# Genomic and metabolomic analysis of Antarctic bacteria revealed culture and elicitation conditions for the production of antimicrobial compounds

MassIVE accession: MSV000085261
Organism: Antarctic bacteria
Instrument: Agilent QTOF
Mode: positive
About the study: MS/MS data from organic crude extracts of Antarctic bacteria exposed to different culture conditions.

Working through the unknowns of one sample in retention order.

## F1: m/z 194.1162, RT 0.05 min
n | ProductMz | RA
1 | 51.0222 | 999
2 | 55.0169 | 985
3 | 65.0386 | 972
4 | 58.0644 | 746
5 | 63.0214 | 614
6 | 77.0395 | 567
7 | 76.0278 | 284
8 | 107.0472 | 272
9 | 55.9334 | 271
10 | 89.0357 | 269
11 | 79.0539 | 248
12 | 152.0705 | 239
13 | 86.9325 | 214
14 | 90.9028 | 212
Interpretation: Tentative composition C11H16NO2+. (p = 0.51).
Assigned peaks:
m/z 152.0705 C8H10NO2+ loss of C3H6
m/z 107.0472 C7H7O+ loss of C4H9NO
m/z 79.0539 C6H7+
m/z 77.0395 C6H5+
m/z 65.0386 C5H5+
m/z 63.0214 C5H3+
m/z 58.0644 C3H8N+
m/z 55.0169 C3H3O+
m/z 51.0222 C4H3+
Possible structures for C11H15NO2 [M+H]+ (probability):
0.48 3,4-Methylenedioxy-N-methylamphetamine (MDMA), CNC(C)Cc1ccc2c(c1)OCO2
0.52 something else

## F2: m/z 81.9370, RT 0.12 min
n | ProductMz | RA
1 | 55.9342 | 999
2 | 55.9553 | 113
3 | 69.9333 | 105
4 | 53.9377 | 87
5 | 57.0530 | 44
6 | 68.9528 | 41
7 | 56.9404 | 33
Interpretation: Reads as inorganic or metal-containing ion. (p = 0.80)

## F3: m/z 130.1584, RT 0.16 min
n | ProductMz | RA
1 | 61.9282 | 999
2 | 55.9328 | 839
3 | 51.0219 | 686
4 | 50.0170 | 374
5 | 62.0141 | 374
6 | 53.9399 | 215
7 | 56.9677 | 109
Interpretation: Tentative composition C8H20N+. A better scan would help confirm this. Some main peaks are unassigned, so the spectrum may be mixed.
